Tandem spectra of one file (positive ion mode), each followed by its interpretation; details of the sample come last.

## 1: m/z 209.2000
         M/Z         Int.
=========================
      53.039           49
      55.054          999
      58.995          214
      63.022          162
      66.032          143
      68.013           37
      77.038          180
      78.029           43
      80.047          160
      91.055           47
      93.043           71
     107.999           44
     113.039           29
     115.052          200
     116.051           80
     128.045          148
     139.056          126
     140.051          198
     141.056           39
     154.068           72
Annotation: The ion is C13H25N2+. This scan alone may not settle the call. (p = 0.93). Retention time: 95 s.
Peaks: 53.039 = C4H5+; 55.054 = C4H7+; 63.022 = C5H3+; 66.032 = C4H4N+; 77.038 = C6H5+; 91.055 = C7H7+

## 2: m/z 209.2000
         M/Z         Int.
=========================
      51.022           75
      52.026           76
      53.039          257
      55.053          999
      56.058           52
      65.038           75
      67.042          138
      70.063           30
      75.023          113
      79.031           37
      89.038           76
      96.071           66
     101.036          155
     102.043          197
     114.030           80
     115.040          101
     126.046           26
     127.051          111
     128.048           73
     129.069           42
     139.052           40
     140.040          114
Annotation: The ion is C13H25N2+. This scan alone may not settle the call. (p = 0.96). Retention time: 96 s.
Peaks: 51.022 = C4H3+; 53.039 = C4H5+; 55.053 = C4H7+; 65.038 = C5H5+; 89.038 = C7H5+
Ranked candidates for C13H24N2 [M+H]+: 0.13 N,N'-dicyclohexylmethanimidamide, C(=NC1CCCCC1)NC1CCCCC1; 0.87 not listed

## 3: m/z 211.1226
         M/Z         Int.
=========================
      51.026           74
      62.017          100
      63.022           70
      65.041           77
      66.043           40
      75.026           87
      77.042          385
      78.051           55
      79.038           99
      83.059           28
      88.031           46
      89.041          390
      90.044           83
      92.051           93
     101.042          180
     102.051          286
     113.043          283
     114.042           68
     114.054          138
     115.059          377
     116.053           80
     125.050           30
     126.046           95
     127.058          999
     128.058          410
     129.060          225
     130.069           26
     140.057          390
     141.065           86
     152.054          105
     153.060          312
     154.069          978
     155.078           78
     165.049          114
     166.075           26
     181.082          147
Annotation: The ion is C14H15N2+. This scan alone may not settle the call. Some main peaks are unassigned, so the spectrum may be mixed. Retention time: 85 s.

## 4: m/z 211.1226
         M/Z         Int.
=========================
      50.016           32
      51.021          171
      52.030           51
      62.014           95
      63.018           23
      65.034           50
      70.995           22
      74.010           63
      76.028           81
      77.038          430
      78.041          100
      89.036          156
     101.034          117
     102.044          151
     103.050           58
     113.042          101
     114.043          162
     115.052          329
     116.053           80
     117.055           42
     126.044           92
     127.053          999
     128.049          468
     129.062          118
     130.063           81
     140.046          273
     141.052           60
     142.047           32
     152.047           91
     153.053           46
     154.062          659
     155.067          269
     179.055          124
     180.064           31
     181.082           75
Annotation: Ion formula probably C14H15N2+. This scan alone may not settle the call. Some main peaks are unassigned, so the spectrum may be mixed. Retention time: 84 s.

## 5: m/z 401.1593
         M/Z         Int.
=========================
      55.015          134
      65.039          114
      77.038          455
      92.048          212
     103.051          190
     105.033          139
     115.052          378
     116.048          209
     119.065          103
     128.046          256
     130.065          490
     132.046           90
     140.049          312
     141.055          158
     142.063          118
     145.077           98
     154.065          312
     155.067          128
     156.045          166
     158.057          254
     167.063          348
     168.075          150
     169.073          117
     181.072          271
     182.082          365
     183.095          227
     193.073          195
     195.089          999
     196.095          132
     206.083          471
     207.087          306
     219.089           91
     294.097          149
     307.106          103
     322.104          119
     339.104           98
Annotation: Low-mass fragments fit 130.065 C9H8N+, 65.039 C5H5+. Possible markers: 130.065 (indole methylene). Retention time: 91 s.

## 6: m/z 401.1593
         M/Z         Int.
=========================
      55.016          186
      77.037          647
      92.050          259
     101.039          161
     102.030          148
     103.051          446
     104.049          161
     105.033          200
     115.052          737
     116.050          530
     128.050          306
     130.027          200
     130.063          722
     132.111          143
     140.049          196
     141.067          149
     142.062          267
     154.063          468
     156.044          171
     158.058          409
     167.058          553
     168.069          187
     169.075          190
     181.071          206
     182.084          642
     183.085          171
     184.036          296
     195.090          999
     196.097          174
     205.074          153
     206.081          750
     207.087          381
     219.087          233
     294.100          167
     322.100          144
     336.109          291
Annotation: Low-mass fragments fit 128.050 C9H6N+, 101.039 C8H5+, 92.050 C6H6N+. Retention time: 91 s.

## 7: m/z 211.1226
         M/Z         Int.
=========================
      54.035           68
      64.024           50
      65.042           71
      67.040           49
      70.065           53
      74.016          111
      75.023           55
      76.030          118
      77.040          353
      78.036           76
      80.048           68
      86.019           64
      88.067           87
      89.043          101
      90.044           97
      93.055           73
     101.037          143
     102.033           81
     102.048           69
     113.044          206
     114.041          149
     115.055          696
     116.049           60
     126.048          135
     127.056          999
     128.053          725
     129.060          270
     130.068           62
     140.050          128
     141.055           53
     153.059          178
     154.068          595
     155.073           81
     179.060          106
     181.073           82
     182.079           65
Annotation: Ion formula probably C14H15N2+. This scan alone may not settle the call. Some main peaks are unassigned, so the spectrum may be mixed. Retention time: 84 s.

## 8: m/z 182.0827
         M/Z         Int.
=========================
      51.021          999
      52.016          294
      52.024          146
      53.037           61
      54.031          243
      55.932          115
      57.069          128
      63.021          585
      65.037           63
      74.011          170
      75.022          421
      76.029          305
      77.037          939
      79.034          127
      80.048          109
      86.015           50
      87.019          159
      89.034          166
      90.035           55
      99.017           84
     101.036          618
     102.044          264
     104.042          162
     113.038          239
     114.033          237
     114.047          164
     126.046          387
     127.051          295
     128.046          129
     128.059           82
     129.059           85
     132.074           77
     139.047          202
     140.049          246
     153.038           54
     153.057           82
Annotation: Low-mass fragments fit 113.038 C9H5+, 57.069 C4H9+. Retention time: 84 s.

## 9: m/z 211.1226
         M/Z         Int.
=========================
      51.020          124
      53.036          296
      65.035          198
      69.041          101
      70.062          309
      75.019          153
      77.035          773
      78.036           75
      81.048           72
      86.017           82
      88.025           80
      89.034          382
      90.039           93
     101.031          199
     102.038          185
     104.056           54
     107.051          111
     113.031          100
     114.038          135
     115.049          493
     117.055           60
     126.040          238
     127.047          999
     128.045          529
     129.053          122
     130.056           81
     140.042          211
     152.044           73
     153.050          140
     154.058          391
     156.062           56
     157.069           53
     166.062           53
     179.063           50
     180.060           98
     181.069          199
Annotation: Ion formula probably C14H15N2+. This scan alone may not settle the call. Some main peaks are unassigned, so the spectrum may be mixed. Retention time: 86 s.

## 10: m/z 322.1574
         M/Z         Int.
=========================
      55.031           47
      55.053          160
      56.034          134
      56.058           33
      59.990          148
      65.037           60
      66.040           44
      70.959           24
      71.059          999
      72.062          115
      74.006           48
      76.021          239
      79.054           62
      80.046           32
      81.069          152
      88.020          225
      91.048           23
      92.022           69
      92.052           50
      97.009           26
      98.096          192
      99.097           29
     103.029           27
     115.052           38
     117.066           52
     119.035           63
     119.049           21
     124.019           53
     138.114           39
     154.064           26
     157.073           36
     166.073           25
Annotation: Low-mass fragments fit 98.096 C6H12N+, 79.054 C6H7+, 71.059 C3H7N2+, 55.053 C4H7+. Ranked ion formulas (unconfirmed): C16H24N3O2S+ 0.23. Retention time: 100 s.

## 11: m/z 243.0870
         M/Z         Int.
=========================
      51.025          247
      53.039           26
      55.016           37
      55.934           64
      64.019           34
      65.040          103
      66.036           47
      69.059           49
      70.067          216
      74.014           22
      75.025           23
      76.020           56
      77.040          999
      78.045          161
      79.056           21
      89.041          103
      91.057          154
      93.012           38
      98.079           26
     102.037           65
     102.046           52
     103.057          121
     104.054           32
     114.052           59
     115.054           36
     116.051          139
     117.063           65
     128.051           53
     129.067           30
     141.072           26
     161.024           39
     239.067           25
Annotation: The ion is C12H11N4O2+. This scan alone may not settle the call. Some main peaks are unassigned, so the spectrum may be mixed. Retention time: 84 s.

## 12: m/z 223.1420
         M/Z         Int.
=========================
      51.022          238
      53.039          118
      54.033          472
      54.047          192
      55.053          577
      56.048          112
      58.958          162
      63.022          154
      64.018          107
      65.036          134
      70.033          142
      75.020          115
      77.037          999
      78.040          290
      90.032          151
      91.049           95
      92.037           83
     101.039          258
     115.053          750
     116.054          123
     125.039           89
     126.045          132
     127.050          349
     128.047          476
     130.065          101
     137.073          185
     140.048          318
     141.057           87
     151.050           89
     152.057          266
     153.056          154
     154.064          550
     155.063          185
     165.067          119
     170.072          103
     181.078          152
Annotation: Ion formula probably C12H19N2O2+. This scan alone may not settle the call. (p = 0.69). Retention time: 92 s.
Peaks: 51.022 = C4H3+; 53.039 = C4H5+; 54.033 = C3H4N+; 55.053 = C4H7+; 63.022 = C5H3+; 64.018 = C4H2N+; 77.037 = C6H5+; 90.032 = C6H4N+; 91.049 = C2H7N2O2+; 101.039 = C8H5+; 115.053 = C9H7+; 127.050 = C5H7N2O2+; 130.065 = C9H8N+; 151.050 = C7H7N2O2+; 165.067 = C8H9N2O2+

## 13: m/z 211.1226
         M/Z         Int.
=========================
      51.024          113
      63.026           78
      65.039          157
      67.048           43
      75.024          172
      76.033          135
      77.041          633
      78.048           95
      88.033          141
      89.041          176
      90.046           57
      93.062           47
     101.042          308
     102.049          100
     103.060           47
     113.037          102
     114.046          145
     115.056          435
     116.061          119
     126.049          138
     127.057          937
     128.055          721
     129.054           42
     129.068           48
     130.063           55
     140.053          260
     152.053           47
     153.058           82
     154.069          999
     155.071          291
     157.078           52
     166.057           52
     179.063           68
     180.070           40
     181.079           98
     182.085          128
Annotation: The ion is C14H15N2+. This scan alone may not settle the call. Some main peaks are unassigned, so the spectrum may be mixed. Retention time: 84 s.

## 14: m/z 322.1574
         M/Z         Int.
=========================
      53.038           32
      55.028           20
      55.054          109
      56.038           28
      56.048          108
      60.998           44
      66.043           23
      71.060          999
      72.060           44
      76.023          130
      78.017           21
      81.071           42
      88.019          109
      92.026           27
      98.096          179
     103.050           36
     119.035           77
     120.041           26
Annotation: Low-mass fragments fit 98.096 C6H12N+, 71.060 C3H7N2+, 56.048 C3H6N+, 55.054 C4H7+. Ranked ion formulas (unconfirmed): C16H24N3O2S+ 0.32. Retention time: 100 s.

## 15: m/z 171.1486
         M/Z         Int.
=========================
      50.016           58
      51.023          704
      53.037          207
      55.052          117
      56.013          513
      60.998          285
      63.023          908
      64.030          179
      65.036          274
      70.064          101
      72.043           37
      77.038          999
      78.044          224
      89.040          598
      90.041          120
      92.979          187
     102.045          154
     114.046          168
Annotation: Ion formula probably C9H19N2O+. (p = 0.64). Retention time: 99 s.
Peaks: 51.023 = C4H3+; 53.037 = C4H5+; 56.013 = C2H2NO+; 63.023 = C5H3+; 70.064 = C4H8N+; 77.038 = C6H5+
Ranked candidates for C9H18N2O [M+H]+: 0.12 O-[[(1Z)-cycloocten-1-yl]methylamino]hydroxylamine, NONCC1=CCCCCCC1; 0.88 not listed

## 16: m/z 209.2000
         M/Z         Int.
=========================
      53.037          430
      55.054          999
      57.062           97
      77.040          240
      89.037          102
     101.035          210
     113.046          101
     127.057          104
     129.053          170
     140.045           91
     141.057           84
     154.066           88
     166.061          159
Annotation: The ion is C13H25N2+. This scan alone may not settle the call. (p = 0.96). Retention time: 95 s.
Peaks: 53.037 = C4H5+; 55.054 = C4H7+; 89.037 = C7H5+
Ranked candidates for C13H24N2 [M+H]+: 0.13 N,N'-dicyclohexylmethanimidamide, C(=NC1CCCCC1)NC1CCCCC1; 0.87 not listed

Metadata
Organism: Antarctic bacteria
MS platform: Agilent QTOF
Study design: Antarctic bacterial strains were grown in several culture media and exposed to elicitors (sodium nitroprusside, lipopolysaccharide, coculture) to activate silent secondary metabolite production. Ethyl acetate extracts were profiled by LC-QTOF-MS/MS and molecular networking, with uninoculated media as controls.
Medium: YES
Project: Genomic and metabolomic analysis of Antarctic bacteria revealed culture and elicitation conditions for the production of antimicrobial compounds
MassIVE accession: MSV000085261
